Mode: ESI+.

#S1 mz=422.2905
BIG PEAKS, > 50 %: [156.032 [C3H10NO4S+]]
MID-SIZE PEAKS, 10–50 %: [138.021 [C3H8NO3S+] / 340.320 [C21H42NO2+] / 377.261]
SMALL PEAKS, ≤ 10 %: [353.178]
Best ion formula, uncertain: C21H44NO5S+. It comes off at 22.6 min.

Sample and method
Organism: Loktanella acticola
Acquired on: Q Exactive Plus
Preparation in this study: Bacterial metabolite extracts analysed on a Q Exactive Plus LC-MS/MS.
Setting: Wadden Sea isolate
Material: bacterial metabolite extract
Project: microbeMASST submission MPI Bremen
MassIVE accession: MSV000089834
